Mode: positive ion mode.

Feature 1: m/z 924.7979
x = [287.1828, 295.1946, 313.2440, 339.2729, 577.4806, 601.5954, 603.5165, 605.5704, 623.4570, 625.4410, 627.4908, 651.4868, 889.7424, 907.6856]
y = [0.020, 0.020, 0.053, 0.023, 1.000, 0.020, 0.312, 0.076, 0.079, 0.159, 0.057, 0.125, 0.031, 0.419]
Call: Ion formula C59H106NO6+; adduct and structure open. A better scan would help confirm this. tR 27.7 min.

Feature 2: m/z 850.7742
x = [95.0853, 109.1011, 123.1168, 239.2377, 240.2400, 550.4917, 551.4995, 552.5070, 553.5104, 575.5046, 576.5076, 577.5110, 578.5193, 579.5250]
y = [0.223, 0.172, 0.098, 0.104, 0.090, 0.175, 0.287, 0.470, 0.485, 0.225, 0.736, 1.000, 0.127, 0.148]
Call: Ion formula C53H102NO6+; adduct and structure open. What was isolated is the M+2 isotope of that ion. tR 27.7 min.

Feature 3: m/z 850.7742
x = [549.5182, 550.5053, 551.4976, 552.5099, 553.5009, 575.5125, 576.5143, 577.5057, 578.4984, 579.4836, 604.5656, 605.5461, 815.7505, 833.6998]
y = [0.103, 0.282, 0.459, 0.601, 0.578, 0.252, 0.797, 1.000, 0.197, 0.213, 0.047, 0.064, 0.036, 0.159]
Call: Ion formula C53H102NO6+; adduct and structure open. What was isolated is the M+2 isotope of that ion. tR 27.7 min.

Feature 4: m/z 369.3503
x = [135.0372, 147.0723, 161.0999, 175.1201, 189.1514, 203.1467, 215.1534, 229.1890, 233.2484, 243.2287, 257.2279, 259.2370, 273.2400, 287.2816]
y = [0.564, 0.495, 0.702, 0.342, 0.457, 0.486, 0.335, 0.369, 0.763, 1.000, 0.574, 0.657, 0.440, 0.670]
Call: Ion formula C27H45+; adduct and structure open. A better scan would help confirm this. Much of the strong signal is not assigned to this ion. tR 27.7 min.

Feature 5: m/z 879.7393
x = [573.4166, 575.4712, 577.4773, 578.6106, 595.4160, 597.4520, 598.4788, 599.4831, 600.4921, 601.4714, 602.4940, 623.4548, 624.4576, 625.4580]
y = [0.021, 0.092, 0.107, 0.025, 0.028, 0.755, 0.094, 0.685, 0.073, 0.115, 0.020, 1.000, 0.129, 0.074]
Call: Ion formula C55H100NaO6+; adduct and structure open. A better scan would help confirm this. Much of the strong signal is not assigned to this ion. tR 27.8 min.

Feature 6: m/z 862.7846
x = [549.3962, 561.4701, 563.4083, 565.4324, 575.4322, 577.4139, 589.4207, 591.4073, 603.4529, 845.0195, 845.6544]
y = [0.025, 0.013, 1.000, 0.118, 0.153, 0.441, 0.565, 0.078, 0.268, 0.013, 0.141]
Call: Tentative composition C54H104NO6+. A better scan would help confirm this. Much of the strong signal is not assigned to this ion. tR 27.8 min.

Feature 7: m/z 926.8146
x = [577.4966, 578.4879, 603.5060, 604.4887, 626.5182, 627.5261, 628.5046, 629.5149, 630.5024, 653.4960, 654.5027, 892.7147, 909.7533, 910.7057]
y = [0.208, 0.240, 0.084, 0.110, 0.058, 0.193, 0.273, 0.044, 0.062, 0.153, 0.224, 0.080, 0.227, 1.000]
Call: Ion formula C59H108NO6+; adduct and structure open. Much of the strong signal is not assigned to this ion. tR 27.8 min.

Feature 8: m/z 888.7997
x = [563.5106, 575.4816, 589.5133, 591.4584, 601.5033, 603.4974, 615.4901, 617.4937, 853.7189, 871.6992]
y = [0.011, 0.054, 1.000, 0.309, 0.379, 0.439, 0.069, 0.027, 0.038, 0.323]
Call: Tentative composition C56H106NO6+. tR 27.8 min.

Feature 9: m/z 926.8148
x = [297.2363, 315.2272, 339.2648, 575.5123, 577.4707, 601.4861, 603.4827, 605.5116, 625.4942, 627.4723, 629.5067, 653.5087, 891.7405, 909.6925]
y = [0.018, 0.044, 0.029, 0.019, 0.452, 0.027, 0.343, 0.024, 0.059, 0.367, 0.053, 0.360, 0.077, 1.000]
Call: Ion formula C59H108NO6+; adduct and structure open. A better scan would help confirm this. Much of the strong signal is not assigned to this ion. tR 27.9 min.

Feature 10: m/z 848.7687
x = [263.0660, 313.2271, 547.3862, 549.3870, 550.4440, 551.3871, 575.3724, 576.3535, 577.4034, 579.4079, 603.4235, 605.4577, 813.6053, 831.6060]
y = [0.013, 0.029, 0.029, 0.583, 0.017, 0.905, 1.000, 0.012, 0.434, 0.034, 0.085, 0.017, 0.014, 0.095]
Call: Tentative composition C53H102NO6+. Much of the strong signal is not assigned to this ion. tR 27.9 min.

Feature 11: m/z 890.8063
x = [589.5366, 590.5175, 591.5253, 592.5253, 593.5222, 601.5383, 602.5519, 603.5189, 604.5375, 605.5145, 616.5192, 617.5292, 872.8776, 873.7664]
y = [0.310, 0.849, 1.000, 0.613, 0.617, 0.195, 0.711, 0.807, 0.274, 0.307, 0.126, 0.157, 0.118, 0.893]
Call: Tentative composition C56H106NO6+. What was isolated is the M+2 isotope of that ion. tR 27.9 min.

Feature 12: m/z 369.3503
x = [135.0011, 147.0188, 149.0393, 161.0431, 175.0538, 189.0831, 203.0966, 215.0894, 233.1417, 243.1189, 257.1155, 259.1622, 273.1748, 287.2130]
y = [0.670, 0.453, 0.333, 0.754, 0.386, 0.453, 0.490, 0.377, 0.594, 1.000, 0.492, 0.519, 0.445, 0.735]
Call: Ion formula C27H45+; adduct and structure open. A better scan would help confirm this. Much of the strong signal is not assigned to this ion. tR 27.9 min.

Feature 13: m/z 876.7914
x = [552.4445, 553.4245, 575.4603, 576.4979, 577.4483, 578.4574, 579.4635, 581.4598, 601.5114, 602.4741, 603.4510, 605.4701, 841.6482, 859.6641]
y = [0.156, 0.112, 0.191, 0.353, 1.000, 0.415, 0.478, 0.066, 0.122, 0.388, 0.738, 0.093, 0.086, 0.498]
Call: Tentative composition C55H104NO6+. What was isolated is the M+2 isotope of that ion. tR 27.9 min.

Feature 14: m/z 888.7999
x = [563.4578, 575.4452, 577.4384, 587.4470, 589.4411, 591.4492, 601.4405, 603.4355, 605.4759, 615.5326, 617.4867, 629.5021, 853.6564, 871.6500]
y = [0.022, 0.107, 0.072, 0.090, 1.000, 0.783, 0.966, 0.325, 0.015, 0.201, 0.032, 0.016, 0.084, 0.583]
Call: Tentative composition C56H106NO6+. A better scan would help confirm this. Much of the strong signal is not assigned to this ion. tR 27.9 min.

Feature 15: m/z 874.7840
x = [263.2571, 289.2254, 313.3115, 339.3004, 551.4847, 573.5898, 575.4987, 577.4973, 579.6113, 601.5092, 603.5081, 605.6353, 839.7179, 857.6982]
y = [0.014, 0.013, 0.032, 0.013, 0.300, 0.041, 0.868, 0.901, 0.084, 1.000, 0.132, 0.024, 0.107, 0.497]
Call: Ion formula C55H104NO6+; adduct and structure open. Much of the strong signal is not assigned to this ion. tR 28.0 min.

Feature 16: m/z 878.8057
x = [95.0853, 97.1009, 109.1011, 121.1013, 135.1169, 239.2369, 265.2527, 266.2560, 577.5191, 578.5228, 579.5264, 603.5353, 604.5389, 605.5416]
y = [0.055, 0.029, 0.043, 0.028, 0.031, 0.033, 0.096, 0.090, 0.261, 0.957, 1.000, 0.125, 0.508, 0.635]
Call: Tentative composition C55H106NO6+. What was isolated is the M+2 isotope of that ion. tR 28.0 min.

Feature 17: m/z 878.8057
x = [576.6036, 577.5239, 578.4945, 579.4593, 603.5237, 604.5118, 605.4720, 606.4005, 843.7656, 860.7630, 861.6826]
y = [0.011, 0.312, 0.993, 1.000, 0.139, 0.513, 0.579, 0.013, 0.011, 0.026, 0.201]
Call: Tentative composition C55H106NO6+. What was isolated is the M+2 isotope of that ion. tR 28.0 min.

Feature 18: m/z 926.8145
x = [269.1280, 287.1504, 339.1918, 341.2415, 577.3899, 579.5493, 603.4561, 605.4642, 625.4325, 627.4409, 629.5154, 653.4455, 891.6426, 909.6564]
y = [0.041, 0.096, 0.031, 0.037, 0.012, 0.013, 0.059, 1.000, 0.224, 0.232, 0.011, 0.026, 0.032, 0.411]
ion = ["", "", "", "", "", "", "", "C36H63NO6+•", "", "", "", "", "", ""]
Call: Tentative composition C59H108NO6+. tR 28.0 min.

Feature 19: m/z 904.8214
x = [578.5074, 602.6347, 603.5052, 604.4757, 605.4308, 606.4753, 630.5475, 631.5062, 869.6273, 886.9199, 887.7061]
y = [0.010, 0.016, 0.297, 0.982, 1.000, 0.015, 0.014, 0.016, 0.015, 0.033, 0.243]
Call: Tentative composition C57H108NO6+. What was isolated is the M+2 isotope of that ion. tR 28.0 min.

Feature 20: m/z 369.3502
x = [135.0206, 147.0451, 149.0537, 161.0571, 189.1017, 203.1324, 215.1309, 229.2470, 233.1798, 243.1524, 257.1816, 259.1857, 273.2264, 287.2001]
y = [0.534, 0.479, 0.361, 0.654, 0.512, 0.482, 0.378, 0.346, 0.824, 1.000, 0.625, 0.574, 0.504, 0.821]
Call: Ion formula C27H45+; adduct and structure open. A better scan would help confirm this. Much of the strong signal is not assigned to this ion. tR 28.1 min.

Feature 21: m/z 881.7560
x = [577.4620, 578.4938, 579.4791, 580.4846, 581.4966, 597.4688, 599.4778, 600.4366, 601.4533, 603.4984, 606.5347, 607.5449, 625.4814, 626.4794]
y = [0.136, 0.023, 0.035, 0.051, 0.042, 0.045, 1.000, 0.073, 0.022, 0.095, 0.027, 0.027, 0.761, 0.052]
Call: Tentative composition C55H102NaO6+. A better scan would help confirm this. tR 28.1 min.

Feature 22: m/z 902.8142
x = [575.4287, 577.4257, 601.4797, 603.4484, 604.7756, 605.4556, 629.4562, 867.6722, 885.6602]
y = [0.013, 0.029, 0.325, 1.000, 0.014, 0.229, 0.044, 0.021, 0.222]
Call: Tentative composition C57H108NO6+. Much of the strong signal is not assigned to this ion. tR 28.2 min.

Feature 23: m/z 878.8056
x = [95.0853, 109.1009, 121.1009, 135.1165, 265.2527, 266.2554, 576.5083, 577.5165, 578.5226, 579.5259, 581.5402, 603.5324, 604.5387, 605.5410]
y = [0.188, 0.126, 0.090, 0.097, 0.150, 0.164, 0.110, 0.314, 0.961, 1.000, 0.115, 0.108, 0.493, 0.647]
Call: Tentative composition C55H106NO6+. What was isolated is the M+2 isotope of that ion. tR 28.2 min.

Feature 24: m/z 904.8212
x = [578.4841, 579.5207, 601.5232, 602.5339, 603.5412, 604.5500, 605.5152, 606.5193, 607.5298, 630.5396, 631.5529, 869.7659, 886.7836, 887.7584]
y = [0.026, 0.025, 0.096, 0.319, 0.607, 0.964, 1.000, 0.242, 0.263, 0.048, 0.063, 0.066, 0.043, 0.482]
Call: Tentative composition C57H108NO6+. What was isolated is the M+2 isotope of that ion. tR 28.2 min.

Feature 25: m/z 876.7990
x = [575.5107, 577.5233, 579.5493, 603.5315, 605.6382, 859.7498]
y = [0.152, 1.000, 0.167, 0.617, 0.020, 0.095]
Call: Ion formula C55H106NO6+; adduct and structure open. A better scan would help confirm this. tR 28.2 min.

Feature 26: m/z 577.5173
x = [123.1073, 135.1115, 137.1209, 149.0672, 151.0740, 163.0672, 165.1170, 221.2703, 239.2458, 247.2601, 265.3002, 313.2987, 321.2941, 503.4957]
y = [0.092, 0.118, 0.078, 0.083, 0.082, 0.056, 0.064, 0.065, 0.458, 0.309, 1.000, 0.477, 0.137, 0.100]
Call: Ion formula C37H69O4+; adduct and structure open. A better scan would help confirm this. Much of the strong signal is not assigned to this ion. tR 28.2 min.

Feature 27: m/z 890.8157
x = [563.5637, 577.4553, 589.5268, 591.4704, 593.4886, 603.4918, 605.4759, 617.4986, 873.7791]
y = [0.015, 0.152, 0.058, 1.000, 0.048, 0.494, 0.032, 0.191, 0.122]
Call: Tentative composition C56H108NO6+. Much of the strong signal is not assigned to this ion. tR 28.3 min.

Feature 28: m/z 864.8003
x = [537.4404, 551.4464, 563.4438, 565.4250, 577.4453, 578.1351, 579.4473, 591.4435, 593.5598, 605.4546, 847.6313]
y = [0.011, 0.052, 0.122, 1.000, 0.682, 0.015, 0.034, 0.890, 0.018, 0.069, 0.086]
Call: Tentative composition C54H106NO6+. A better scan would help confirm this. Much of the strong signal is not assigned to this ion. tR 28.3 min.

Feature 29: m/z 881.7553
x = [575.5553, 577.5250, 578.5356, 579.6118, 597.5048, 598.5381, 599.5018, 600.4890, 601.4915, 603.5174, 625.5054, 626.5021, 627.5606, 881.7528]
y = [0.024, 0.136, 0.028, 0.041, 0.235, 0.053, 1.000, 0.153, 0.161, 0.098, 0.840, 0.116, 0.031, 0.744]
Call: Ion formula C55H102NaO6+; adduct and structure open. A better scan would help confirm this. tR 28.3 min.

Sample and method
MS platform: LTQ Velos ETD
Method: LC-MS/MS lipidomics positive mode
Run type: pooled QC
Project: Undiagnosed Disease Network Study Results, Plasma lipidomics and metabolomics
